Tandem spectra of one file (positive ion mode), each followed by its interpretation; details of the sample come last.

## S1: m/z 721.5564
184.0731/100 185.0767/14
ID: Composition C39H79NO8P+; not identified further. Likely class: Glycerophospholipids. The selected precursor is its M+1 isotope peak. Confidence 0.97. Eluted at 17.3 min. Collision energy 27.5.

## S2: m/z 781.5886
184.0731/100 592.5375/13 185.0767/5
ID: Best ion formula, uncertain: C45H83NO7P+. Eluted at 17.9 min. Collision energy 27.5.

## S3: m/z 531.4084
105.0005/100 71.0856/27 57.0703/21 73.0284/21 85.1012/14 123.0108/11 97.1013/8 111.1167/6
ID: [M+H]+ of C30H58O5S; probably CCCCCCCCCCCCOC(=O)CCSCCC(=O)OCCCCCCC(O)CCCCC or a near isomer. Likely class: Carboxylic acids and derivatives. Confidence 0.87. Eluted at 17.8 min. Collision energy 27.5.
Peaks:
- 57.0703 C4H9+
- 71.0856 C5H11+
- 73.0284 C3H5O2+
- 85.1012 C6H13+
- 97.1013 C7H13+
- 105.0005 C3H5O2S+
- 111.1167 C8H15+
- 123.0108 C3H7O3S+
Candidates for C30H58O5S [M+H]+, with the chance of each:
- Didodecyl 3,3'-sulphinylbispropionate, CCCCCCCCCCCCOC(=O)CC[S+]([O-])CCC(=O)OCCCCCCCCCCCC 0.30
- CCCCCCCCCCCCOC(=O)CCSCCC(=O)OCCCCCCC(O)CCCCC 0.05
- CCCCCCCCCCCCOC(=O)CCSCC(O)C(=O)OCCCCCCCCCCCC 0.04
- CC(C)CCCCCCCCCOC(=O)CC[S+]([O-])CCC(=O)OCCCCCCCCCC(C)C (in silico) 0.03
- CCCCCCCCCCCCOC(=O)CCSCCC(=O)OCCCCCCCCCCCCO (in silico) 0.03
- other 0.55

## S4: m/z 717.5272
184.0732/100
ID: Probably PE 34:2, C39H74NO8P, as [M+H]+. The selected precursor is its M+1 isotope peak. Confidence 0.83. The spectrum may be mixed. Eluted at 17.5 min. Collision energy 27.5.

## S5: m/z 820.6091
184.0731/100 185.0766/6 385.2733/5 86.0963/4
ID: A weak lead: PC O-40:7, C48H84NO7P, [M+H]+. The selected precursor is its M+2 isotope peak. Confidence 0.52. The spectrum may be mixed. Eluted at 17.2 min. Collision energy 27.5.

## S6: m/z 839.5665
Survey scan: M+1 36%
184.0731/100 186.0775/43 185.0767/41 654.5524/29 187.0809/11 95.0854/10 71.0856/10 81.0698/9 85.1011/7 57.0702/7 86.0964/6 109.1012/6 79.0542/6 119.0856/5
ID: Low-mass fragments fit 119.0856 C9H11+, 109.1012 C8H13+, 95.0854 C7H11+, 86.0964 C5H12N+, 85.1011 C6H13+, 81.0698 C6H9+, 79.0542 C6H7+, 71.0856 C5H11+, 57.0702 C4H9+. No confident formula. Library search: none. Eluted at 17.9 min. Collision energy 27.5.

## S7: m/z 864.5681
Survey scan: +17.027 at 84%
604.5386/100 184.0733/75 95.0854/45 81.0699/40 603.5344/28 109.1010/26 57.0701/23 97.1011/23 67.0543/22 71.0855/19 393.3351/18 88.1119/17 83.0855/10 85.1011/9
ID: Low-mass fragments fit 109.1010 C8H13+, 97.1011 C7H13+, 95.0854 C7H11+, 88.1119 C5H14N+, 85.1011 C6H13+, 83.0855 C6H11+, 81.0699 C6H9+, 71.0855 C5H11+, 67.0543 C5H7+, 57.0701 C4H9+. No confident formula. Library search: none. Eluted at 17.3 min. Collision energy 27.5.

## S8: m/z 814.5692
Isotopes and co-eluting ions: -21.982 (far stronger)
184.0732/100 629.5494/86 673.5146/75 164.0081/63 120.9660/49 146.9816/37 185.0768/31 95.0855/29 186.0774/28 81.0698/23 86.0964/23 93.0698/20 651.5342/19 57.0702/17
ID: Low-mass fragments fit 95.0855 C7H11+, 93.0698 C7H9+, 86.0964 C5H12N+, 81.0698 C6H9+, 57.0702 C4H9+. No confident formula. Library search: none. Eluted at 18.1 min. Collision energy 27.5.

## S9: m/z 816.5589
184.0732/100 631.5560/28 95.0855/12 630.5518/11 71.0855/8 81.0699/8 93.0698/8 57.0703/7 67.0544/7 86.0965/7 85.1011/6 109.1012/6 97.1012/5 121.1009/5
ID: Low-mass fragments fit 109.1012 C8H13+, 95.0855 C7H11+, 93.0698 C7H9+, 86.0965 C5H12N+, 85.1011 C6H13+, 81.0699 C6H9+, 71.0855 C5H11+, 67.0544 C5H7+, 57.0703 C4H9+. No confident formula. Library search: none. Eluted at 17.9 min. Collision energy 27.5.

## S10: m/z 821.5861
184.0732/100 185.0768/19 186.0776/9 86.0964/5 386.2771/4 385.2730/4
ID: Best ion formula, uncertain: C47H83NO8P+. The spectrum may be mixed. Eluted at 17.3 min. Collision energy 27.5.

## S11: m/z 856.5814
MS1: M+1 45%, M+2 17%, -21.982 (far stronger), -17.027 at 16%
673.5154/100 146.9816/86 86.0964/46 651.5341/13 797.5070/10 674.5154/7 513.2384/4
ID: Ion C48H84NNaO8P+, likely [M+Na]+ of C48H84NO8P; structure open. Confidence 0.89. Eluted at 18.0 min. Collision energy 27.5.
Peaks:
- 86.0964 C5H12N+
- 146.9816 C2H5NaO4P+
- 513.2384 C27H39NaO6P+
- 797.5070 C45H75NaO8P+ (loss of C3H9N)

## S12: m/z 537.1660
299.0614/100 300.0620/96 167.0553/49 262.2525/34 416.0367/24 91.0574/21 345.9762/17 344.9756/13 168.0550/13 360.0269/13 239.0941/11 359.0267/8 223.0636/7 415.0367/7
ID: Reads as siloxane background ion. Confidence 0.95. Eluted at 18.0 min. Collision energy 27.5.

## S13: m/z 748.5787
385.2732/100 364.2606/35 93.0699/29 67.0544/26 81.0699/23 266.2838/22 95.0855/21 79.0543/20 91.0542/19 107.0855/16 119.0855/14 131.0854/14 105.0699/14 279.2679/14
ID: Low-mass fragments fit 131.0854 C10H11+, 119.0855 C9H11+, 107.0855 C8H11+, 105.0699 C8H9+, 95.0855 C7H11+, 93.0699 C7H9+, 91.0542 C7H7+, 81.0699 C6H9+, 79.0543 C6H7+, 67.0544 C5H7+. No confident formula. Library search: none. The spectrum may be mixed. Eluted at 17.6 min. Collision energy 27.5.

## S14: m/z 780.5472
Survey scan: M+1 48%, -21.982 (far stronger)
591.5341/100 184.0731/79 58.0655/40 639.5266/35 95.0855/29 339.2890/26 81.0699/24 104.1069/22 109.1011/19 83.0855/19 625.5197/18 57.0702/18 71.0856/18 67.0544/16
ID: Precursor loses C2H8NO4P to 639.5266. Low-mass fragments fit 109.1011 C8H13+, 104.1069 C5H14NO+, 95.0855 C7H11+, 83.0855 C6H11+, 81.0699 C6H9+, 71.0856 C5H11+, 67.0544 C5H7+, 58.0655 C3H8N+, 57.0702 C4H9+. No confident formula. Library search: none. Eluted at 17.8 min. Collision energy 27.5.

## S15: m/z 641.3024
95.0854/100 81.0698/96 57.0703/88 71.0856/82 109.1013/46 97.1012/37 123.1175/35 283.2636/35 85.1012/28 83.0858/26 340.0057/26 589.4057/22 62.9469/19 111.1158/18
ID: Low-mass fragments fit 109.1013 C8H13+, 97.1012 C7H13+, 95.0854 C7H11+, 85.1012 C6H13+, 83.0858 C6H11+, 81.0698 C6H9+, 71.0856 C5H11+, 57.0703 C4H9+. Formula candidates: C28H49O16+, score 0.36. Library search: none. Eluted at 17.3 min. Collision energy 27.5.

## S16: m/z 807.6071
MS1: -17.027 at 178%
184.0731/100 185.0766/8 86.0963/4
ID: Best ion formula, uncertain: C47H85NO7P+. Eluted at 18.1 min. Collision energy 27.5.

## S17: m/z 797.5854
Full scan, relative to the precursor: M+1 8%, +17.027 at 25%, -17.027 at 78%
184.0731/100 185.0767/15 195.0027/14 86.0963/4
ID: Best ion formula, uncertain: C45H83NO8P+. Eluted at 17.3 min. Collision energy 27.5.

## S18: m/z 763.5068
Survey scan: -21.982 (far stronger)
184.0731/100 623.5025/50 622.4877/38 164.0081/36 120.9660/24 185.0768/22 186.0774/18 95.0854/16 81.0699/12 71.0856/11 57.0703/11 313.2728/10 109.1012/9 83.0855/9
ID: Best ion formula, uncertain: C41H74NNaO8P+. The selected precursor is its M+1 isotope peak. Confidence 0.73. Eluted at 17.2 min. Collision energy 27.5.

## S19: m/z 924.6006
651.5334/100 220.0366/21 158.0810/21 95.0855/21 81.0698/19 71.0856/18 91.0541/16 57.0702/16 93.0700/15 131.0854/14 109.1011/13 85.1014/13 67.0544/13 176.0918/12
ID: Best ion formula, uncertain: C50H87NO12P+. Confidence 0.58. Eluted at 17.9 min. Collision energy 27.5.
Peaks:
- 57.0702 C4H9+
- 67.0544 C5H7+
- 71.0856 C5H11+
- 81.0698 C6H9+
- 85.1014 C6H13+
- 91.0541 C7H7+
- 93.0700 C7H9+
- 95.0855 C7H11+
- 109.1011 C8H13+
- 131.0854 C10H11+
- 158.0810 C7H12NO3+
- 176.0918 C7H14NO4+
- 220.0366 C7H11NO5P+

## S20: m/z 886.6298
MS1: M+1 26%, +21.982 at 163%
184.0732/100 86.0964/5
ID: Ion C52H89NO8P+, likely [M+H]+ of C52H88NO8P; structure open. Likely class: Glycerophospholipids. Confidence 0.88. Eluted at 17.5 min. Collision energy 27.5.
Peaks:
- 86.0964 C5H12N+

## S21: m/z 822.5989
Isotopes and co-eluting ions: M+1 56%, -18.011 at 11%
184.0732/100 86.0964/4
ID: Ion C47H85NO8P+, likely [M+H]+ of C47H84NO8P; structure open. Likely class: Glycerophospholipids. Confidence 0.90. Eluted at 17.7 min. Collision energy 27.5.
Peaks:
- 86.0964 C5H12N+

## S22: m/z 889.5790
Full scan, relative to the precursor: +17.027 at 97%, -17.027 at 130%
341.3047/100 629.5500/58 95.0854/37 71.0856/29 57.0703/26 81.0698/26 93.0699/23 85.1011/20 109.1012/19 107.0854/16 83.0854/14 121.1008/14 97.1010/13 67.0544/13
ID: A weak lead: PI 38:3, C47H85O13P, [M+H]+. Confidence 0.51. Eluted at 17.9 min. Collision energy 27.5.
Peaks:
- 57.0703 C4H9+
- 67.0544 C5H7+
- 71.0856 C5H11+
- 81.0698 C6H9+
- 83.0854 C6H11+
- 85.1011 C6H13+
- 93.0699 C7H9+
- 95.0854 C7H11+
- 97.1010 C7H13+
- 107.0854 C8H11+
- 109.1012 C8H13+
- 121.1008 C9H13+
- 341.3047 C21H41O3+
- 629.5500 C41H73O4+

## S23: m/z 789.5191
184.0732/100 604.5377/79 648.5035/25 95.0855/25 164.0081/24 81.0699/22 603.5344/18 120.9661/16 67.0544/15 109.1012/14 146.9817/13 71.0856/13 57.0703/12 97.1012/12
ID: Low-mass fragments fit 109.1012 C8H13+, 97.1012 C7H13+, 95.0855 C7H11+, 81.0699 C6H9+, 71.0856 C5H11+, 67.0544 C5H7+, 57.0703 C4H9+. No confident formula. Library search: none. The spectrum may be mixed. Eluted at 17.4 min. Collision energy 27.5.

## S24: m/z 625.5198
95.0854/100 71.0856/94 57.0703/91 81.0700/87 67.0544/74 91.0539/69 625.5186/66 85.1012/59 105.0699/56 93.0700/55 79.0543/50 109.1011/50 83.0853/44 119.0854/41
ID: Ion C41H69O4+, likely [M+H-H2O]+ of C41H70O5; structure open. Likely class: Glycerolipids. Confidence 0.88. Eluted at 17.9 min. Collision energy 27.5.
Peaks:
- 57.0703 C4H9+
- 67.0544 C5H7+
- 71.0856 C5H11+
- 79.0543 C6H7+
- 81.0700 C6H9+
- 83.0853 C6H11+
- 85.1012 C6H13+
- 91.0539 C7H7+
- 93.0700 C7H9+
- 95.0854 C7H11+
- 105.0699 C8H9+
- 109.1011 C8H13+
- 119.0854 C9H11+
- 625.5186 precursor

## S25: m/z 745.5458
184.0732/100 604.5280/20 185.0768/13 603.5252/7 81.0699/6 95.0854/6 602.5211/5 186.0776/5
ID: Precursor loses C2H8NO4P to 604.5280. Low-mass fragments fit 95.0854 C7H11+, 81.0699 C6H9+. Formula candidates: C40H78N2O8P+, score 0.15. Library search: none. Eluted at 17.7 min. Collision energy 27.5.

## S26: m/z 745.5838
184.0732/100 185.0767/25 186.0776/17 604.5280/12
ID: Ion C41H82N2O7P+, likely [M+H]+ of C41H81N2O7P; structure open. This scan alone may not settle the call. Confidence 0.73. The spectrum may be mixed. Eluted at 17.8 min. Collision energy 27.5.
Peaks:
- 604.5280 C38H70NO4+

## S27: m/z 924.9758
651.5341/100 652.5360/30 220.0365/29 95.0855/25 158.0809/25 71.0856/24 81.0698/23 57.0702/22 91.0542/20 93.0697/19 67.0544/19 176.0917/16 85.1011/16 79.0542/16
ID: Low-mass fragments fit 158.0809 C7H12NO3+, 95.0855 C7H11+, 93.0697 C7H9+, 91.0542 C7H7+, 85.1011 C6H13+, 81.0698 C6H9+, 79.0542 C6H7+, 71.0856 C5H11+, 67.0544 C5H7+, 57.0702 C4H9+. No confident formula. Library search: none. Eluted at 18.0 min. Collision energy 27.5.

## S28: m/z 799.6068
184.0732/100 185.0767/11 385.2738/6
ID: Best ion formula, uncertain: C45H85NO8P+. Eluted at 18.0 min. Collision energy 27.5.

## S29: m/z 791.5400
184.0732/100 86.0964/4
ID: Best ion formula, uncertain: C45H77NO8P+. The spectrum may be mixed. Eluted at 17.6 min. Collision energy 27.5.

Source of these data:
MS platform: Thermo Q Exactive Orbitrap
This injection: method: positive mode; run type: pooled QC; material: Heart; genotype: WT; chromatography: Reversed phase; Imtakt Cadenza CD-C18 (150 x 2.1mm, 3um)
Study: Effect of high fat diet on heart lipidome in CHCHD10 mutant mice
